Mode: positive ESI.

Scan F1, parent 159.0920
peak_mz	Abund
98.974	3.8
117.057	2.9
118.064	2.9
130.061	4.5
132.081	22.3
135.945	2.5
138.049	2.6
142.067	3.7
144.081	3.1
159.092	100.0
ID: C10H11N2+; most likely C10H10N2 as [M+H]+. No structure assigned. It comes off at 1.9 min.

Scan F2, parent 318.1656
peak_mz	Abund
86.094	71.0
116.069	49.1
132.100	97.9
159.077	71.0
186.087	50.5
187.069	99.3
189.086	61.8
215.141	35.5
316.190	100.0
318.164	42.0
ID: Composition C13H24N3O6+; not identified further. A better scan would help confirm this. It comes off at 1.8 min.

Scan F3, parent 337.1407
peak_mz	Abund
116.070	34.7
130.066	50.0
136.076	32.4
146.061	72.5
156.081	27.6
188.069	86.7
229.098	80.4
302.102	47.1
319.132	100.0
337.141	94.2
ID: C16H21N2O6+; most likely C16H20N2O6 as [M+H]+. No structure assigned. It comes off at 1.9 min.
Chance of each structure for C16H20N2O6 [M+H]+: NC(Cc1cn(C2OC(CO)C(O)C2O)c2ccccc12)C(=O)O (in silico): 11%; none of these: 89%
Assigned peaks: 337.141: C16H21N2O6+ precursor; 302.102: C16H16NO5+ loss of H2O + NH3; 229.098: C13H13N2O2+; 156.081: C11H10N+; 146.061: C9H8NO+; 136.076: C8H10NO+; 130.066: C9H8N+; 116.070: C5H10NO2+

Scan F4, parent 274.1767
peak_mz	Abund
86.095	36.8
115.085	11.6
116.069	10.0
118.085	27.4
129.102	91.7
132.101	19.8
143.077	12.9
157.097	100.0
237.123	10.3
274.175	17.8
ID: C12H24N3O4+; most likely C12H23N3O4 as [M+H]+. No structure assigned. A better scan would help confirm this. It comes off at 1.9 min.
Chance of each structure for C12H23N3O4 [M+H]+: Ala-Ala-Leu, CC(C)CC(NC(=O)C(C)NC(=O)C(C)N)C(=O)O: 15%; Ala-Ala-Ile, CCC(C)C(NC(=O)C(C)NC(=O)C(C)N)C(=O)O: 5%; none of these: 80%
Assigned peaks: 274.175: C12H24N3O4+ precursor; 157.097: C7H13N2O2+; 132.101: C6H14NO2+; 129.102: C6H13N2O+

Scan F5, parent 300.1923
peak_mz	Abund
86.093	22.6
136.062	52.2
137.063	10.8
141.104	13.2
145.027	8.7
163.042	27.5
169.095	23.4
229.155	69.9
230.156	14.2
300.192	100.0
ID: C14H26N3O4+; most likely C14H25N3O4 as [M+H]+. No structure assigned. It comes off at 2.0 min.

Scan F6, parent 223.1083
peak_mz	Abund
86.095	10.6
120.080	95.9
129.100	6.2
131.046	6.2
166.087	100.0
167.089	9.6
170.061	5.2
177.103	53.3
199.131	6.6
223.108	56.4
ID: [M+H]+ of C11H14N2O3; probably Glycyl-phenylalanine, NCC(=O)NC(Cc1ccccc1)C(=O)O or a near isomer. Likely class: Carboxylic acids and derivatives. A better scan would help confirm this. It comes off at 1.8 min.
Chance of each structure for C11H14N2O3 [M+H]+: Glycyl-phenylalanine, NCC(=O)NC(Cc1ccccc1)C(=O)O: 90%; none of these: 10%
Assigned peaks: 223.108: C11H15N2O3+ precursor; 177.103: C10H13N2O+ loss of CH2O2; 170.061: C11H8NO+ loss of 2 H2O + NH3; 166.087: C9H12NO2+ loss of C2H3NO; 120.080: C8H10N+

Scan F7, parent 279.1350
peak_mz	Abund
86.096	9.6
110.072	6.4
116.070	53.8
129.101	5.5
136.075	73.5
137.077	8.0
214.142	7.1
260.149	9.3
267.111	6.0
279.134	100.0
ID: [M+H]+ of C14H18N2O4; probably tyrosyl-proline, NC(Cc1ccc(O)cc1)C(=O)N1CCCC1C(=O)O or a near isomer. Likely class: Carboxylic acids and derivatives. It comes off at 1.8 min.
Chance of each structure for C14H18N2O4 [M+H]+: tyrosyl-proline, NC(Cc1ccc(O)cc1)C(=O)N1CCCC1C(=O)O: 43%; none of these: 57%
Assigned peaks: 279.134: C14H19N2O4+ precursor; 136.075: C8H10NO+; 116.070: C5H10NO2+; 86.096: C5H12N+

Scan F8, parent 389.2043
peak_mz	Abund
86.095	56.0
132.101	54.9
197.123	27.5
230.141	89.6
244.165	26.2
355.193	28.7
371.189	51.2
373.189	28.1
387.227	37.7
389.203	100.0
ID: Tentative composition C16H29N4O7+. It comes off at 1.9 min.

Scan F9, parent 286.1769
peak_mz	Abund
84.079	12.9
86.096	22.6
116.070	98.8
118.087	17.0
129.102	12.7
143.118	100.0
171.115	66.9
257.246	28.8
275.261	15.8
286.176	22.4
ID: C13H24N3O4+; most likely C13H23N3O4 as [M+H]+. No structure assigned. A better scan would help confirm this. It comes off at 2.2 min.
Chance of each structure for C13H23N3O4 [M+H]+: CC(C)CC(N)C(=O)NCC(=O)N1CCCC1C(=O)O: 11%; Ile-Gly-Pro, CCC(C)C(N)C(=O)NCC(=O)N1CCCC1C(=O)O: 11%; Gly-Leu-Pro, CC(C)CC(NC(=O)CN)C(=O)N1CCCC1C(=O)O: 11%; Gly-Ile-Pro, CCC(C)C(NC(=O)CN)C(=O)N1CCCC1C(=O)O: 9%; Ala-Val-Pro, CC(N)C(=O)NC(C(=O)N1CCCC1C(=O)O)C(C)C: 5%; none of these: 53%
Assigned peaks: 286.176: C13H24N3O4+ precursor; 143.118: C7H15N2O+; 129.102: C6H13N2O+; 116.070: C5H10NO2+; 86.096: C5H12N+

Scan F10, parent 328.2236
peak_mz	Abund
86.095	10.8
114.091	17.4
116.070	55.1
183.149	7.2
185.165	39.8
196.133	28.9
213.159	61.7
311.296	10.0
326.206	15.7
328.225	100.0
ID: [M+H]+ of C16H29N3O4; a weak lead is Ile-Val-Pro, CCC(C)C(N)C(=O)NC(C(=O)N1CCCC1C(=O)O)C(C)C or something close to it. It comes off at 2.2 min.
Chance of each structure for C16H29N3O4 [M+H]+: Leu-Val-Pro, CC(C)CC(N)C(=O)NC(C(=O)N1CCCC1C(=O)O)C(C)C: 6%; Ile-Val-Pro, CCC(C)C(N)C(=O)NC(C(=O)N1CCCC1C(=O)O)C(C)C: 6%; none of these: 88%
Assigned peaks: 328.225: C16H30N3O4+ precursor; 213.159: C11H21N2O2+; 196.133: C11H18NO2+; 185.165: C10H21N2O+; 183.149: C10H19N2O+; 116.070: C5H10NO2+; 114.091: C6H12NO+; 86.095: C5H12N+

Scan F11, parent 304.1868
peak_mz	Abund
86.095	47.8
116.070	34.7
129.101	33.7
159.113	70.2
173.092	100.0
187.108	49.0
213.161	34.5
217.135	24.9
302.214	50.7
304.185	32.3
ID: Tentative composition C13H26N3O5+. A better scan would help confirm this. It comes off at 1.9 min.

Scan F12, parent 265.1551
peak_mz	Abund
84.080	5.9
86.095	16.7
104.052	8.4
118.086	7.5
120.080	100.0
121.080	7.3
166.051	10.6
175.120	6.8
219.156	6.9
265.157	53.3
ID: Small ions: 118.086 C5H12NO2+, 84.080 C5H10N+. It comes off at 2.1 min.

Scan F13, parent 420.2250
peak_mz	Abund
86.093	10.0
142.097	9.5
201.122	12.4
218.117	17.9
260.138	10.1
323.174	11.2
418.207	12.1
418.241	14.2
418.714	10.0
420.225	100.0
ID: Tentative composition C20H30N5O5+. A better scan would help confirm this. It comes off at 2.3 min.

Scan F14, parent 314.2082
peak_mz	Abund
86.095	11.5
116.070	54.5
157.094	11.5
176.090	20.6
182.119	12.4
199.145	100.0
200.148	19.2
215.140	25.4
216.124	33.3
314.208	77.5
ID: Composition C15H28N3O4+; not identified further. A better scan would help confirm this. It comes off at 2.1 min.
Assigned peaks: 314.208: C15H28N3O4+ precursor; 216.124: C10H18NO4+ loss of C5H10N2; 215.140: C10H19N2O3+ loss of C5H9NO; 199.145: C10H19N2O2+; 116.070: C5H10NO2+

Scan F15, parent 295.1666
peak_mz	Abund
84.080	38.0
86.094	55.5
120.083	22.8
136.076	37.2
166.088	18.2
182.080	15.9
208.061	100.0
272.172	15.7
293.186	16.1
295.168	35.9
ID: Tentative composition C15H23N2O4+. It comes off at 2.1 min.

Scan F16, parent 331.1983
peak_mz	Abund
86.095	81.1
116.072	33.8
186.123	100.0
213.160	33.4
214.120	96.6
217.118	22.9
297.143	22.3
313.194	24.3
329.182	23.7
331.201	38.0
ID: Tentative composition C14H27N4O5+. It comes off at 1.9 min.
Chance of each structure for C14H26N4O5 [M+H]+: Asn-Val-Val, CC(C)C(NC(=O)C(NC(=O)C(N)CC(N)=O)C(C)C)C(=O)O: 13%; CCCC(NC(=O)C(NC(=O)CNC(N)=O)C(C)CC)C(=O)O (in silico): 4%; none of these: 83%
Assigned peaks: 217.118: C9H17N2O4+; 213.160: C11H21N2O2+; 186.123: C8H16N3O2+

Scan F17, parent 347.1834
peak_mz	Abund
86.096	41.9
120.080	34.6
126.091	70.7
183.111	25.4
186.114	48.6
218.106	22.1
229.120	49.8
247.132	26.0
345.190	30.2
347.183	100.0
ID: Small ions: 86.096 C5H12N+. Possible markers: 86.096 (leucine or isoleucine immonium). It comes off at 2.1 min.

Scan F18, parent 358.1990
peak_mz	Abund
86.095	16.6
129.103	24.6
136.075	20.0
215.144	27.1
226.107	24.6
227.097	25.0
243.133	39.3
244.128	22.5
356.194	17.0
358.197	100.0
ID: Composition C16H28N3O6+; not identified further. A better scan would help confirm this. It comes off at 1.8 min.

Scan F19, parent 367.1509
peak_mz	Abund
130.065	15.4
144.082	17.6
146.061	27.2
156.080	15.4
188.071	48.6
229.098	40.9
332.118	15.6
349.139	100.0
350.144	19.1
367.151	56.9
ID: [M+H]+ of C17H22N2O7; probably 1-beta-D-Glucopyranosyl-L-tryptophan, NC(Cc1cn(C2OC(CO)C(O)C(O)C2O)c2ccccc12)C(=O)O or a near isomer. It comes off at 1.9 min.
Chance of each structure for C17H22N2O7 [M+H]+: Tryptophan 2-C-mannoside, NC(Cc1c(C2OC(CO)C(O)C(O)C2O)[nH]c2ccccc12)C(=O)O: 30%; 1-beta-D-Glucopyranosyl-L-tryptophan, NC(Cc1cn(C2OC(CO)C(O)C(O)C2O)c2ccccc12)C(=O)O: 22%; O=C(O)C1Cc2c([nH]c3ccccc23)C(C(O)C(O)C(O)C(O)CO)N1: 3%; none of these: 45%
Assigned peaks: 367.151: C17H23N2O7+ precursor; 349.139: C17H21N2O6+ loss of H2O; 229.098: C13H13N2O2+; 188.071: C11H10NO2+; 146.061: C9H8NO+; 144.082: C10H10N+; 130.065: C9H8N+

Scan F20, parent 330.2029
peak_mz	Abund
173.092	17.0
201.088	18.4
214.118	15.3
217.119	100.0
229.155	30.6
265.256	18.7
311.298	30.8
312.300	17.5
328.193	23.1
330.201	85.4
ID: Tentative composition C15H28N3O5+. A better scan would help confirm this. It comes off at 2.0 min.

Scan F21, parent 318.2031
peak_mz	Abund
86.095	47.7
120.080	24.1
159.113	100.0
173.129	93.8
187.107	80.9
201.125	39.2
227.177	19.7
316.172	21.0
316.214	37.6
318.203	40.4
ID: C14H28N3O5+; most likely C14H27N3O5 as [M+H]+. No structure assigned. A better scan would help confirm this. It comes off at 2.2 min.
Assigned peaks: 318.203: C14H28N3O5+ precursor; 187.107: C8H15N2O3+; 173.129: C8H17N2O2+; 159.113: C7H15N2O2+; 120.080: C8H10N+

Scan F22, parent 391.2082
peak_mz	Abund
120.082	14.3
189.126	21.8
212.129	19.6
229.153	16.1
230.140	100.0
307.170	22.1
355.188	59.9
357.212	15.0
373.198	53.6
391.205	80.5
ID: Tentative composition C17H31N2O8+. A better scan would help confirm this. It comes off at 2.1 min.

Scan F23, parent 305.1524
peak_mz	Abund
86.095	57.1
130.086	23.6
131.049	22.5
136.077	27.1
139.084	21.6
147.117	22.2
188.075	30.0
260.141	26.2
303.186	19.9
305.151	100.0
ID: Small ions: 147.117 C11H15+. It comes off at 2.2 min.

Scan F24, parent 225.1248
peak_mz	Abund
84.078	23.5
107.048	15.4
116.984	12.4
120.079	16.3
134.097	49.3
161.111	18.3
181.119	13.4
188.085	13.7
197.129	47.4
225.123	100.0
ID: Tentative composition C11H17N2O3+. A better scan would help confirm this. It comes off at 2.1 min.

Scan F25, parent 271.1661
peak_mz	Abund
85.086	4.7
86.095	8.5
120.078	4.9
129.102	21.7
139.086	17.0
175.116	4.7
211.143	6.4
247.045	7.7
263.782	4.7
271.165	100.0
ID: Tentative composition C13H23N2O4+. Another ion of the same compound would help confirm this. It comes off at 2.0 min.

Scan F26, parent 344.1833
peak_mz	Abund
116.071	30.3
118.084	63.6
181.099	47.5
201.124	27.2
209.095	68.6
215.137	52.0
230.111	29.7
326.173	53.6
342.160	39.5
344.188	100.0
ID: Precursor loses H2O to 326.173. Small ions: 116.071 C5H10NO2+. It comes off at 1.8 min.

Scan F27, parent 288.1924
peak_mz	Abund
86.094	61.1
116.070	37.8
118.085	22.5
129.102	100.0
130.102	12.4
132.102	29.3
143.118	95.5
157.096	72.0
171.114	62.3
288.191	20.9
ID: C13H26N3O4+; most likely C13H25N3O4 as [M+H]+. No structure assigned. A better scan would help confirm this. It comes off at 2.2 min.
Chance of each structure for C13H25N3O4 [M+H]+: Gly-Ile-Val, CCC(C)C(NC(=O)CN)C(=O)NC(C(=O)O)C(C)C: 12%; Val-Gly-Ile, CCC(C)C(NC(=O)CNC(=O)C(N)C(C)C)C(=O)O: 7%; Gly-Val-Ile, CCC(C)C(NC(=O)C(NC(=O)CN)C(C)C)C(=O)O: 4%; Ile-Gly-Val, CCC(C)C(N)C(=O)NCC(=O)NC(C(=O)O)C(C)C: 3%; Val-Gly-Leu, CC(C)CC(NC(=O)CNC(=O)C(N)C(C)C)C(=O)O: 3%; none of these: 71%
Assigned peaks: 288.191: C13H26N3O4+ precursor; 157.096: C7H13N2O2+; 143.118: C7H15N2O+; 132.102: C6H14NO2+; 129.102: C6H13N2O+; 116.070: C5H10NO2+

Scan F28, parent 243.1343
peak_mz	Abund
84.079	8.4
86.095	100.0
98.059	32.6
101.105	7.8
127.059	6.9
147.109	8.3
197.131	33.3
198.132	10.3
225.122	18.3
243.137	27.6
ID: C11H19N2O4+; most likely C11H18N2O4 as [M+H]+. No structure assigned. It comes off at 2.2 min.

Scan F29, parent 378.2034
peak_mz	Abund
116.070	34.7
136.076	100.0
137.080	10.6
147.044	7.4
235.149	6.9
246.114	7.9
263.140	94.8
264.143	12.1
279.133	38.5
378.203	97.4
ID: [M+H]+ of C19H27N3O5; a weak lead is Val-Tyr-Pro, CC(C)C(N)C(=O)NC(Cc1ccc(O)cc1)C(=O)N1CCCC1C(=O)O or something close to it. It comes off at 2.1 min.
Chance of each structure for C19H27N3O5 [M+H]+: Val-Tyr-Pro, CC(C)C(N)C(=O)NC(Cc1ccc(O)cc1)C(=O)N1CCCC1C(=O)O: 13%; NCCCCC(=O)NC(Cc1ccc(O)cc1)C(=O)N1CCCC1C(=O)O (in silico): 11%; Tyr-Val-Pro, CC(C)C(NC(=O)C(N)Cc1ccc(O)cc1)C(=O)N1CCCC1C(=O)O: 7%; none of these: 69%
Assigned peaks: 378.203: C19H28N3O5+ precursor; 279.133: C14H19N2O4+ loss of C5H9NO; 263.140: C14H19N2O3+; 235.149: C18H19+; 147.044: C9H7O2+; 136.076: C8H10NO+; 116.070: C5H10NO2+

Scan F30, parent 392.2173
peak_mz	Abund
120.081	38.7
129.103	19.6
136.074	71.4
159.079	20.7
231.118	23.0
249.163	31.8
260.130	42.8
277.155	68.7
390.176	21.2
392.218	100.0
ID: Tentative composition C20H30N3O5+. A better scan would help confirm this. It comes off at 2.2 min.
Chance of each structure for C20H29N3O5 [M+H]+: Tyr-Leu-Pro, CC(C)CC(NC(=O)C(N)Cc1ccc(O)cc1)C(=O)N1CCCC1C(=O)O: 10%; Tyr-Ile-Pro, CCC(C)C(NC(=O)C(N)Cc1ccc(O)cc1)C(=O)N1CCCC1C(=O)O: 9%; Leu-Tyr-Pro, CC(C)CC(N)C(=O)NC(Cc1ccc(O)cc1)C(=O)N1CCCC1C(=O)O: 7%; Ile-Tyr-Pro, CCC(C)C(N)C(=O)NC(Cc1ccc(O)cc1)C(=O)N1CCCC1C(=O)O: 4%; none of these: 70%
Assigned peaks: 392.218: C20H30N3O5+ precursor; 277.155: C15H21N2O3+; 260.130: C18H16N2+•; 249.163: C19H21+; 231.118: C18H15+; 159.079: C9H9N3+•; 129.103: C6H13N2O+; 120.081: C8H10N+

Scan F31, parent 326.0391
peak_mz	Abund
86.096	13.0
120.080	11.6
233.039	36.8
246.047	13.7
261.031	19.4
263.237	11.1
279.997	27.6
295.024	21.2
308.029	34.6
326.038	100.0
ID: Tentative composition C11H12N5O3S2+. It comes off at 2.1 min.

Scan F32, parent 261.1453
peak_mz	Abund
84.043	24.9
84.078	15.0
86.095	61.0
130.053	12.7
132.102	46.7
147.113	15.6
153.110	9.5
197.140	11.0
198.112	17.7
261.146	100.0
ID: Precursor loses C5H7NO3 to 132.102. Small ions: 132.102 C6H14NO2+. It comes off at 2.0 min.

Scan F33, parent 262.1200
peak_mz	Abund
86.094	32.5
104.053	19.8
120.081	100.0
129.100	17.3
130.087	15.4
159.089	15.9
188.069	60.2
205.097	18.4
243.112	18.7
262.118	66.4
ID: Tentative composition C13H16N3O3+. It comes off at 2.2 min.

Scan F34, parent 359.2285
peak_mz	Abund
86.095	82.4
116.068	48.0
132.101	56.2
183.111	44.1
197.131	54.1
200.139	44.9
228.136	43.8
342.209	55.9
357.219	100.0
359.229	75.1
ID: Composition C16H31N4O5+; not identified further. A better scan would help confirm this. It comes off at 2.2 min.

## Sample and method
Source: Mus musculus
Instrument: maXis
Study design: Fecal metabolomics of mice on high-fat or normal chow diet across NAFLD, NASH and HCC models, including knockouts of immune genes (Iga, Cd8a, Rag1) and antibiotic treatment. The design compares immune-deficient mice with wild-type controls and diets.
Extract: ethanol-water (9:1)
Genotype: Iga knockout
Strain: C57Bl/6
Time: 6 months
Material: feces
Health: obese no IgA
Treatment: high-fat diet
Antibiotics: none
Method: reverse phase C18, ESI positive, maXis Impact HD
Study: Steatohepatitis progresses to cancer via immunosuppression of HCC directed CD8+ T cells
